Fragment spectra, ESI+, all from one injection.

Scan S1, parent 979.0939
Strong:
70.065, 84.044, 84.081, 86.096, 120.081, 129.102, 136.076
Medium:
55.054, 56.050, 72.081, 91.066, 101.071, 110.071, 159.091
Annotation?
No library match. No confident formula. Small ions: 159.091 C10H11N2+, 110.071 C5H8N3+, 101.071 C4H9N2O+, 86.096 C5H12N+, 84.081 C5H10N+, 84.044 C4H6NO+, 72.081 C4H10N+, 70.065 C4H8N+, 56.050 C3H6N+, 55.054 C4H7+. Often a marker: 110.071 (histidine immonium), 86.096 (leucine or isoleucine immonium), 84.081 (lysine or pipecolate immonium); isomers are possible. Retention time: 5.5 min.

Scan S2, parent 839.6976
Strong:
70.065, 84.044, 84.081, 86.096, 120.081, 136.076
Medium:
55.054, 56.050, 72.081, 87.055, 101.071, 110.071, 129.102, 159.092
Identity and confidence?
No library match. No confident formula. Small ions: 159.092 C10H11N2+, 110.071 C5H8N3+, 101.071 C4H9N2O+, 87.055 C3H7N2O+, 86.096 C5H12N+, 84.081 C5H10N+, 84.044 C4H6NO+, 72.081 C4H10N+, 70.065 C4H8N+, 56.050 C3H6N+, 55.054 C4H7+. Often a marker: 110.071 (histidine immonium), 86.096 (leucine or isoleucine immonium), 84.081 (lysine or pipecolate immonium); isomers are possible. Retention time: 5.5 min.

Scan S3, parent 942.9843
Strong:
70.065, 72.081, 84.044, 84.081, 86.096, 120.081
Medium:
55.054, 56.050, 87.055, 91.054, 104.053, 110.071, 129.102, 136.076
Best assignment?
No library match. No confident formula. Small ions: 110.071 C5H8N3+, 91.054 C7H7+, 87.055 C3H7N2O+, 86.096 C5H12N+, 84.081 C5H10N+, 84.044 C4H6NO+, 72.081 C4H10N+, 70.065 C4H8N+, 56.050 C3H6N+, 55.054 C4H7+. Often a marker: 110.071 (histidine immonium), 86.096 (leucine or isoleucine immonium), 84.081 (lysine or pipecolate immonium); isomers are possible. Retention time: 5.5 min.

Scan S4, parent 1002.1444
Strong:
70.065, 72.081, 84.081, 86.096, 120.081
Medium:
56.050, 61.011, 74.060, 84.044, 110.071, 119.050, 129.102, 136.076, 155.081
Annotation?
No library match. No confident formula. Small ions: 155.081 C7H11N2O2+, 110.071 C5H8N3+, 86.096 C5H12N+, 84.081 C5H10N+, 84.044 C4H6NO+, 74.060 C3H8NO+, 72.081 C4H10N+, 70.065 C4H8N+, 56.050 C3H6N+. Often a marker: 110.071 (histidine immonium), 86.096 (leucine or isoleucine immonium), 84.081 (lysine or pipecolate immonium); isomers are possible. Retention time: 5.6 min.

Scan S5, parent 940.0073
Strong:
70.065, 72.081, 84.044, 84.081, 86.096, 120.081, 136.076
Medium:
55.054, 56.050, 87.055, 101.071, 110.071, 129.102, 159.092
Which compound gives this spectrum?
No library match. No confident formula. Small ions: 159.092 C10H11N2+, 110.071 C5H8N3+, 101.071 C4H9N2O+, 87.055 C3H7N2O+, 86.096 C5H12N+, 84.081 C5H10N+, 84.044 C4H6NO+, 72.081 C4H10N+, 70.065 C4H8N+, 56.050 C3H6N+, 55.054 C4H7+. Often a marker: 110.071 (histidine immonium), 86.096 (leucine or isoleucine immonium), 84.081 (lysine or pipecolate immonium); isomers are possible. Retention time: 5.6 min.

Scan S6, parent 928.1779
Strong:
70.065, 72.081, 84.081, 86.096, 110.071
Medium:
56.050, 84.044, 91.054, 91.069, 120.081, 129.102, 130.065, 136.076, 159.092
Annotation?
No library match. No confident formula. Small ions: 130.065 C9H8N+, 110.071 C5H8N3+, 91.054 C7H7+, 86.096 C5H12N+, 84.081 C5H10N+, 84.044 C4H6NO+, 72.081 C4H10N+, 70.065 C4H8N+, 56.050 C3H6N+. Often a marker: 110.071 (histidine immonium), 86.096 (leucine or isoleucine immonium), 84.081 (lysine or pipecolate immonium); isomers are possible. Retention time: 5.6 min.

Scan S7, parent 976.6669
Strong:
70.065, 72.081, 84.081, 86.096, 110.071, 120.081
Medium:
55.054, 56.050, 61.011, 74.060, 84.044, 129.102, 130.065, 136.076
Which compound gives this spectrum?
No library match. No confident formula. Small ions: 130.065 C9H8N+, 110.071 C5H8N3+, 86.096 C5H12N+, 84.081 C5H10N+, 84.044 C4H6NO+, 74.060 C3H8NO+, 72.081 C4H10N+, 70.065 C4H8N+, 56.050 C3H6N+, 55.054 C4H7+. Often a marker: 110.071 (histidine immonium), 86.096 (leucine or isoleucine immonium), 84.081 (lysine or pipecolate immonium); isomers are possible. Retention time: 5.6 min.

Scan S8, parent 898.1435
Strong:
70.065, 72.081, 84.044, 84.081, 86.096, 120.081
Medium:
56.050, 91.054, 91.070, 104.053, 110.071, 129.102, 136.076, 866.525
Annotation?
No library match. No confident formula. Small ions: 110.071 C5H8N3+, 91.054 C7H7+, 86.096 C5H12N+, 84.081 C5H10N+, 84.044 C4H6NO+, 72.081 C4H10N+, 70.065 C4H8N+, 56.050 C3H6N+. Often a marker: 110.071 (histidine immonium), 86.096 (leucine or isoleucine immonium), 84.081 (lysine or pipecolate immonium); isomers are possible. Retention time: 5.6 min.

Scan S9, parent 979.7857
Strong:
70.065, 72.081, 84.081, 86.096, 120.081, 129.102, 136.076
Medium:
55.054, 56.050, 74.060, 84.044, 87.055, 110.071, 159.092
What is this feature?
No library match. No confident formula. Small ions: 159.092 C10H11N2+, 110.071 C5H8N3+, 87.055 C3H7N2O+, 86.096 C5H12N+, 84.081 C5H10N+, 84.044 C4H6NO+, 74.060 C3H8NO+, 72.081 C4H10N+, 70.065 C4H8N+, 56.050 C3H6N+, 55.054 C4H7+. Often a marker: 110.071 (histidine immonium), 86.096 (leucine or isoleucine immonium), 84.081 (lysine or pipecolate immonium); isomers are possible. Retention time: 5.6 min.

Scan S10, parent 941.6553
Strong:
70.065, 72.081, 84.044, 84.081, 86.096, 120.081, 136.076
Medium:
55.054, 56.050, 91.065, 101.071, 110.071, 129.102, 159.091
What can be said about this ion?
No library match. No confident formula. Small ions: 159.091 C10H11N2+, 110.071 C5H8N3+, 101.071 C4H9N2O+, 86.096 C5H12N+, 84.081 C5H10N+, 84.044 C4H6NO+, 72.081 C4H10N+, 70.065 C4H8N+, 56.050 C3H6N+, 55.054 C4H7+. Often a marker: 110.071 (histidine immonium), 86.096 (leucine or isoleucine immonium), 84.081 (lysine or pipecolate immonium); isomers are possible. Retention time: 5.6 min.

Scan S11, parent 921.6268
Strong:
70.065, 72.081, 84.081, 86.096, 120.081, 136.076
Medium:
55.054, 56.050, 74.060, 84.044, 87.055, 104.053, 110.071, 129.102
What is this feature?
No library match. No confident formula. Small ions: 110.071 C5H8N3+, 87.055 C3H7N2O+, 86.096 C5H12N+, 84.081 C5H10N+, 84.044 C4H6NO+, 74.060 C3H8NO+, 72.081 C4H10N+, 70.065 C4H8N+, 56.050 C3H6N+, 55.054 C4H7+. Often a marker: 110.071 (histidine immonium), 86.096 (leucine or isoleucine immonium), 84.081 (lysine or pipecolate immonium); isomers are possible. Retention time: 5.6 min.

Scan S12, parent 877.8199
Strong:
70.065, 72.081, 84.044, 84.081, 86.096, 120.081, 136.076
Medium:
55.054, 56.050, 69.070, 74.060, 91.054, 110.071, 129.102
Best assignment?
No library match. No confident formula. Small ions: 110.071 C5H8N3+, 91.054 C7H7+, 86.096 C5H12N+, 84.081 C5H10N+, 84.044 C4H6NO+, 74.060 C3H8NO+, 72.081 C4H10N+, 70.065 C4H8N+, 69.070 C5H9+, 56.050 C3H6N+, 55.054 C4H7+. Often a marker: 110.071 (histidine immonium), 91.054 (benzyl or tropylium), 86.096 (leucine or isoleucine immonium); isomers are possible. Retention time: 5.6 min.

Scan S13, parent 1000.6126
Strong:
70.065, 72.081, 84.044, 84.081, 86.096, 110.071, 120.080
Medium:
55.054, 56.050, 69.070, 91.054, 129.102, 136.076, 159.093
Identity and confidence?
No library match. No confident formula. Small ions: 110.071 C5H8N3+, 91.054 C7H7+, 86.096 C5H12N+, 84.081 C5H10N+, 84.044 C4H6NO+, 72.081 C4H10N+, 70.065 C4H8N+, 69.070 C5H9+, 56.050 C3H6N+, 55.054 C4H7+. Often a marker: 110.071 (histidine immonium), 86.096 (leucine or isoleucine immonium), 84.081 (lysine or pipecolate immonium); isomers are possible. Retention time: 5.6 min.

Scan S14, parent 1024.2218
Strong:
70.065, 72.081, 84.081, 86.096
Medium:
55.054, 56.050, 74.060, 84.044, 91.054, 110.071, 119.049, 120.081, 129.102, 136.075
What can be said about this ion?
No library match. No confident formula. Small ions: 110.071 C5H8N3+, 91.054 C7H7+, 86.096 C5H12N+, 84.081 C5H10N+, 84.044 C4H6NO+, 74.060 C3H8NO+, 72.081 C4H10N+, 70.065 C4H8N+, 56.050 C3H6N+, 55.054 C4H7+. Often a marker: 110.071 (histidine immonium), 86.096 (leucine or isoleucine immonium), 84.081 (lysine or pipecolate immonium); isomers are possible. Retention time: 5.7 min.

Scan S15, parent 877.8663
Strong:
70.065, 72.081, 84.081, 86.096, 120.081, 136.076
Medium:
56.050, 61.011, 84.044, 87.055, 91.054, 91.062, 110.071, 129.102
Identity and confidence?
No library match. No confident formula. Small ions: 110.071 C5H8N3+, 91.054 C7H7+, 87.055 C3H7N2O+, 86.096 C5H12N+, 84.081 C5H10N+, 84.044 C4H6NO+, 72.081 C4H10N+, 70.065 C4H8N+, 56.050 C3H6N+. Often a marker: 110.071 (histidine immonium), 86.096 (leucine or isoleucine immonium), 84.081 (lysine or pipecolate immonium); isomers are possible. Retention time: 5.7 min.

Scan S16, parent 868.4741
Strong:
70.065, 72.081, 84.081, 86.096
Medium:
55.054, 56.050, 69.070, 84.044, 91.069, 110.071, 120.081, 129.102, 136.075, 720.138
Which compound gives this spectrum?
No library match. No confident formula. Small ions: 110.071 C5H8N3+, 86.096 C5H12N+, 84.081 C5H10N+, 84.044 C4H6NO+, 72.081 C4H10N+, 70.065 C4H8N+, 69.070 C5H9+, 56.050 C3H6N+, 55.054 C4H7+. Often a marker: 110.071 (histidine immonium), 86.096 (leucine or isoleucine immonium), 84.081 (lysine or pipecolate immonium); isomers are possible. Retention time: 5.7 min.

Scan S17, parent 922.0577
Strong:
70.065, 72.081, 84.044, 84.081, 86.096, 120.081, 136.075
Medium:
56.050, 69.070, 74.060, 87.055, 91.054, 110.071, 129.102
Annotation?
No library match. No confident formula. Small ions: 110.071 C5H8N3+, 91.054 C7H7+, 87.055 C3H7N2O+, 86.096 C5H12N+, 84.081 C5H10N+, 84.044 C4H6NO+, 74.060 C3H8NO+, 72.081 C4H10N+, 70.065 C4H8N+, 69.070 C5H9+, 56.050 C3H6N+. Often a marker: 110.071 (histidine immonium), 86.096 (leucine or isoleucine immonium), 84.081 (lysine or pipecolate immonium); isomers are possible. Retention time: 5.7 min.

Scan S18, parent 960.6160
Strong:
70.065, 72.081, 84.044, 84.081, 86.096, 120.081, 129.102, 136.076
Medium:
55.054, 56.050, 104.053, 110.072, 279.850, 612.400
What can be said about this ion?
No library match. No confident formula. Small ions: 86.096 C5H12N+, 84.081 C5H10N+, 84.044 C4H6NO+, 72.081 C4H10N+, 70.065 C4H8N+, 56.050 C3H6N+, 55.054 C4H7+. Often a marker: 86.096 (leucine or isoleucine immonium), 84.081 (lysine or pipecolate immonium), 84.044 (glutamate or glutamine fragment); isomers are possible. Retention time: 5.7 min.

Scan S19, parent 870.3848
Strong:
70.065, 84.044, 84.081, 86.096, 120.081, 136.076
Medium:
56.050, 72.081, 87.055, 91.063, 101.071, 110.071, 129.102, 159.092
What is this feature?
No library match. No confident formula. Small ions: 159.092 C10H11N2+, 110.071 C5H8N3+, 101.071 C4H9N2O+, 87.055 C3H7N2O+, 86.096 C5H12N+, 84.081 C5H10N+, 84.044 C4H6NO+, 72.081 C4H10N+, 70.065 C4H8N+, 56.050 C3H6N+. Often a marker: 110.071 (histidine immonium), 86.096 (leucine or isoleucine immonium), 84.081 (lysine or pipecolate immonium); isomers are possible. Retention time: 5.7 min.

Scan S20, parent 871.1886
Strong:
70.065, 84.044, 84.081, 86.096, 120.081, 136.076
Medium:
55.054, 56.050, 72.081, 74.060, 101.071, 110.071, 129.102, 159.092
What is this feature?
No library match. No confident formula. Small ions: 159.092 C10H11N2+, 110.071 C5H8N3+, 101.071 C4H9N2O+, 86.096 C5H12N+, 84.081 C5H10N+, 84.044 C4H6NO+, 74.060 C3H8NO+, 72.081 C4H10N+, 70.065 C4H8N+, 56.050 C3H6N+, 55.054 C4H7+. Often a marker: 110.071 (histidine immonium), 86.096 (leucine or isoleucine immonium), 84.081 (lysine or pipecolate immonium); isomers are possible. Retention time: 5.8 min.

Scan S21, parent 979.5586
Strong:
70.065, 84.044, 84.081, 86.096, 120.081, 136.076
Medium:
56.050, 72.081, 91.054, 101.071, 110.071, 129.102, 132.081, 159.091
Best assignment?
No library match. No confident formula. Small ions: 159.091 C10H11N2+, 132.081 C9H10N+, 110.071 C5H8N3+, 101.071 C4H9N2O+, 91.054 C7H7+, 86.096 C5H12N+, 84.081 C5H10N+, 84.044 C4H6NO+, 72.081 C4H10N+, 70.065 C4H8N+, 56.050 C3H6N+. Often a marker: 110.071 (histidine immonium), 86.096 (leucine or isoleucine immonium), 84.081 (lysine or pipecolate immonium); isomers are possible. Retention time: 5.8 min.

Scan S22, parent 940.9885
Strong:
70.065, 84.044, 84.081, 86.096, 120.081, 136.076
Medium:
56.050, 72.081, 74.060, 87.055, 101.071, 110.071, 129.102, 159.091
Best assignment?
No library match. No confident formula. Small ions: 159.091 C10H11N2+, 110.071 C5H8N3+, 101.071 C4H9N2O+, 87.055 C3H7N2O+, 86.096 C5H12N+, 84.081 C5H10N+, 84.044 C4H6NO+, 74.060 C3H8NO+, 72.081 C4H10N+, 70.065 C4H8N+, 56.050 C3H6N+. Often a marker: 110.071 (histidine immonium), 86.096 (leucine or isoleucine immonium), 84.081 (lysine or pipecolate immonium); isomers are possible. Retention time: 5.8 min.

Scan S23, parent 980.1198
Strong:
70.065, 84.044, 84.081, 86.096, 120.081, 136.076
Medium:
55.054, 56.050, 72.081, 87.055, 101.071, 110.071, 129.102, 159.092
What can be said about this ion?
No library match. No confident formula. Small ions: 159.092 C10H11N2+, 110.071 C5H8N3+, 101.071 C4H9N2O+, 87.055 C3H7N2O+, 86.096 C5H12N+, 84.081 C5H10N+, 84.044 C4H6NO+, 72.081 C4H10N+, 70.065 C4H8N+, 56.050 C3H6N+, 55.054 C4H7+. Often a marker: 110.071 (histidine immonium), 86.096 (leucine or isoleucine immonium), 84.081 (lysine or pipecolate immonium); isomers are possible. Retention time: 5.8 min.

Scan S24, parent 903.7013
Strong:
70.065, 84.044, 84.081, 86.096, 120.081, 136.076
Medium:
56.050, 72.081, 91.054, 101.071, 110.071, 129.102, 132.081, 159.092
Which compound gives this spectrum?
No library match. No confident formula. Small ions: 159.092 C10H11N2+, 132.081 C9H10N+, 110.071 C5H8N3+, 101.071 C4H9N2O+, 91.054 C7H7+, 86.096 C5H12N+, 84.081 C5H10N+, 84.044 C4H6NO+, 72.081 C4H10N+, 70.065 C4H8N+, 56.050 C3H6N+. Often a marker: 110.071 (histidine immonium), 86.096 (leucine or isoleucine immonium), 84.081 (lysine or pipecolate immonium); isomers are possible. Retention time: 5.8 min.

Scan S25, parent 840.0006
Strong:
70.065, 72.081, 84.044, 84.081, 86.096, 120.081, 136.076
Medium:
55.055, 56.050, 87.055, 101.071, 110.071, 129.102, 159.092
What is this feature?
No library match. No confident formula. Small ions: 159.092 C10H11N2+, 110.071 C5H8N3+, 101.071 C4H9N2O+, 87.055 C3H7N2O+, 86.096 C5H12N+, 84.081 C5H10N+, 84.044 C4H6NO+, 72.081 C4H10N+, 70.065 C4H8N+, 56.050 C3H6N+, 55.055 C4H7+. Often a marker: 110.071 (histidine immonium), 86.096 (leucine or isoleucine immonium), 84.081 (lysine or pipecolate immonium); isomers are possible. Retention time: 5.9 min.

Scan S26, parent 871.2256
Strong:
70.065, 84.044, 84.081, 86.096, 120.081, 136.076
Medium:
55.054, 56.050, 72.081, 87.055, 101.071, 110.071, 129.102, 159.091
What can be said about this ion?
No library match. No confident formula. Small ions: 159.091 C10H11N2+, 110.071 C5H8N3+, 101.071 C4H9N2O+, 87.055 C3H7N2O+, 86.096 C5H12N+, 84.081 C5H10N+, 84.044 C4H6NO+, 72.081 C4H10N+, 70.065 C4H8N+, 56.050 C3H6N+, 55.054 C4H7+. Often a marker: 110.071 (histidine immonium), 86.096 (leucine or isoleucine immonium), 84.081 (lysine or pipecolate immonium); isomers are possible. Retention time: 5.9 min.

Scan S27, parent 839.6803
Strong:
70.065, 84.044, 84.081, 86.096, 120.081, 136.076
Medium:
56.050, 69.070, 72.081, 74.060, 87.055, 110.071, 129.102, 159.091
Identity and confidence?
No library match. No confident formula. Small ions: 159.091 C10H11N2+, 110.071 C5H8N3+, 87.055 C3H7N2O+, 86.096 C5H12N+, 84.081 C5H10N+, 84.044 C4H6NO+, 74.060 C3H8NO+, 72.081 C4H10N+, 70.065 C4H8N+, 69.070 C5H9+, 56.050 C3H6N+. Often a marker: 110.071 (histidine immonium), 86.096 (leucine or isoleucine immonium), 84.081 (lysine or pipecolate immonium); isomers are possible. Retention time: 5.9 min.

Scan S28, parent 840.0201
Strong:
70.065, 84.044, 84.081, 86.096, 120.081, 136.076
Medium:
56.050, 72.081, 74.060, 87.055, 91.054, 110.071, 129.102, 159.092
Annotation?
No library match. No confident formula. Small ions: 159.092 C10H11N2+, 110.071 C5H8N3+, 91.054 C7H7+, 87.055 C3H7N2O+, 86.096 C5H12N+, 84.081 C5H10N+, 84.044 C4H6NO+, 74.060 C3H8NO+, 72.081 C4H10N+, 70.065 C4H8N+, 56.050 C3H6N+. Often a marker: 110.071 (histidine immonium), 86.096 (leucine or isoleucine immonium), 84.081 (lysine or pipecolate immonium); isomers are possible. Retention time: 5.9 min.

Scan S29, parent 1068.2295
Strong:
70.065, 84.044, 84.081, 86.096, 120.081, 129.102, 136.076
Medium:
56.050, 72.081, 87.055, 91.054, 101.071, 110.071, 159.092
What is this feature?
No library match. No confident formula. Small ions: 159.092 C10H11N2+, 110.071 C5H8N3+, 101.071 C4H9N2O+, 91.054 C7H7+, 87.055 C3H7N2O+, 86.096 C5H12N+, 84.081 C5H10N+, 84.044 C4H6NO+, 72.081 C4H10N+, 70.065 C4H8N+, 56.050 C3H6N+. Often a marker: 110.071 (histidine immonium), 86.096 (leucine or isoleucine immonium), 84.081 (lysine or pipecolate immonium); isomers are possible. Retention time: 6.0 min.

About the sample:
Organism: Mus musculus
Acquired on: Q Exactive
Material: liver
Genotype: wild type
Extract: 70% methanol
Title: BAAT knockout mouse metabolome
Keywords: Mouse, bile acid, BAAT
